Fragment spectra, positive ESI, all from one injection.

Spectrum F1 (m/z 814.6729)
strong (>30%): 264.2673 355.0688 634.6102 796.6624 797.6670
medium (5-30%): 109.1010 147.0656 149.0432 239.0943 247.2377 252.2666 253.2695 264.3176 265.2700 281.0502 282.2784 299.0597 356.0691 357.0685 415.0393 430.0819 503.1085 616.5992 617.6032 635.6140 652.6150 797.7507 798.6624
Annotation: Tentatively the lipid HexCer 41:1;O3 (C47H91NO9, [M+H]+). RT = 14.4 min.
Fragment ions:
m/z 796.6624 C47H90NO8+ (H2O lost)
m/z 635.6140 C45H79O+
m/z 634.6102 C41H80NO3+
m/z 617.6032 C45H77+
m/z 616.5992 C41H78NO2+
m/z 282.2784 C18H36NO+
m/z 264.2673 C18H34N+
m/z 252.2666 C17H34N+
m/z 149.0432 C5H9O5+
m/z 147.0656 C6H11O4+
m/z 109.1010 C8H13+

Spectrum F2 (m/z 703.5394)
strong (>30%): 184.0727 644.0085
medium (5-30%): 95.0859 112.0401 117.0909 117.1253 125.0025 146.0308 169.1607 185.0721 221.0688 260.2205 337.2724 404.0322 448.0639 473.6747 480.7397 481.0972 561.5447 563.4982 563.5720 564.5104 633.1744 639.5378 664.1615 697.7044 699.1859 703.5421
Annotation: Tentative composition C38H76N2O7P+. RT = 11.3 min.
Fragment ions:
m/z 703.5421 precursor
m/z 564.5104 C32H71NO4P+
m/z 260.2205 C14H30NO3+
m/z 184.0727 C5H15NO4P+
m/z 117.1253 C7H17O+
m/z 117.0909 C6H13O2+
m/z 112.0401 C5H6NO2+
m/z 95.0859 C7H11+

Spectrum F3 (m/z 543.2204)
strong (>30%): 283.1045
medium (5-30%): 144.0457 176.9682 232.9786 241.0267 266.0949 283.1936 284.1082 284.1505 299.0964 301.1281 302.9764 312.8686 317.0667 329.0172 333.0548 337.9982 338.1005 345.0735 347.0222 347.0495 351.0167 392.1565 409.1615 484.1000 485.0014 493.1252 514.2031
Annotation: Ion formula C28H32N4NaO6+; adduct and structure open. A better scan would help confirm this. RT = 1.8 min.
Fragment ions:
m/z 347.0495 C18H12NaO6+
m/z 333.0548 C15H10N4NaO4+
m/z 284.1505 C14H22NO5+
m/z 144.0457 C9H6NO+

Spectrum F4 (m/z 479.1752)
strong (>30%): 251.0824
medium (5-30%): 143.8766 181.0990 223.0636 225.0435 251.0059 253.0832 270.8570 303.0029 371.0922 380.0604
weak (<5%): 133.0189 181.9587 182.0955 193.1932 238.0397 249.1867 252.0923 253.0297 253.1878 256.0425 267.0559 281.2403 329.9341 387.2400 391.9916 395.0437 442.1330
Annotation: C20H32N4NaO4S2+; most likely C10H16N2O2S as [2M+Na]+. No structure assigned. This ion alone may not settle the call. RT = 2.6 min

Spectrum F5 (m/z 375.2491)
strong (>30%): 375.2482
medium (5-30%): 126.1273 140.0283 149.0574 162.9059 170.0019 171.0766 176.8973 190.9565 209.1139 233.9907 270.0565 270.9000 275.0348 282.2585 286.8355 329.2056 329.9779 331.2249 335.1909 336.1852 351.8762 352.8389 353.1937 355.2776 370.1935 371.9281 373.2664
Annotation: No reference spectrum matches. No confident formula. Neutral losses: C2H6O to 329.2056. Fragments with one fitting formula: 126.1273 C8H16N+. RT = 10.3 min

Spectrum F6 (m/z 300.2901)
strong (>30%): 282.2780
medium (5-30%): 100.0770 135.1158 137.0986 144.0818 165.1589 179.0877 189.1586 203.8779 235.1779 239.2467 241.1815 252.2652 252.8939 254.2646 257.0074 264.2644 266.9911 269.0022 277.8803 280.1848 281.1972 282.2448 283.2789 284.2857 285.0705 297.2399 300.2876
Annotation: C18H38NO2+; most likely C18H37NO2 as [M+H]+. No structure assigned. RT = 8.7 min.
Fragment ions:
m/z 300.2876 precursor
m/z 282.2780 C18H36NO+ (H2O lost)
m/z 252.2652 C17H34N+ (CH4O2 lost)
m/z 135.1158 C10H15+
m/z 100.0770 C5H10NO+

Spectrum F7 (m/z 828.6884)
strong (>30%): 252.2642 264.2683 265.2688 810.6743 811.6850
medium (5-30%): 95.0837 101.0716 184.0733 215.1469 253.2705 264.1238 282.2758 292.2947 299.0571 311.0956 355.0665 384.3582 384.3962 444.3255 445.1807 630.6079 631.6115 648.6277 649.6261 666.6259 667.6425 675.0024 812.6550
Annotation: Tentatively the lipid HexCer 42:1;O3 (C48H93NO9, [M+H]+). A better scan would help confirm this. RT = 14.5 min.
Fragment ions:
m/z 812.6550 C47H90NO9+ (CH4 lost)
m/z 810.6743 C48H92NO8+ (H2O lost)
m/z 667.6425 C46H83O2+
m/z 649.6261 C46H81O+
m/z 648.6277 C42H82NO3+
m/z 631.6115 C46H79+
m/z 444.3255 C31H42NO+
m/z 282.2758 C18H36NO+
m/z 264.2683 C18H34N+
m/z 264.1238 C14H18NO4+
m/z 95.0837 C7H11+

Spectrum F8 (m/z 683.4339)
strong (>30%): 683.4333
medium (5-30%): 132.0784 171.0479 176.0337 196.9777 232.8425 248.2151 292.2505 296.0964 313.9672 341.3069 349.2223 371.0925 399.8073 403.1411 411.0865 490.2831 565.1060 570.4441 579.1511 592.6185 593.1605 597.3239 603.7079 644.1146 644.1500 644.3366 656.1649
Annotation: Tentative composition C35H64NaO11+. This ion alone may not settle the call. RT = 10.1 min

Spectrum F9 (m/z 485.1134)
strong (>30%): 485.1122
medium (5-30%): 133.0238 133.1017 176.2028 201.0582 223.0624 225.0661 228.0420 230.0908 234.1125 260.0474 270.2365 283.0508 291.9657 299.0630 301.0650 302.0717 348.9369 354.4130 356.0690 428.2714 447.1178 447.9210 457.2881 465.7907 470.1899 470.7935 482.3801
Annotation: Tentative composition C23H21F3N2NaO3S+. This ion alone may not settle the call. RT = 11.5 min.
Fragment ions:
m/z 485.1122 precursor
m/z 447.1178 C23H21FN2NaO3S+ (F2 lost)

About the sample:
Source given for the study: mixed oral bacterial isolates
Acquired on: maXis
Run details: material: biofilm extract; medium: SHI medium with sucrose
Study: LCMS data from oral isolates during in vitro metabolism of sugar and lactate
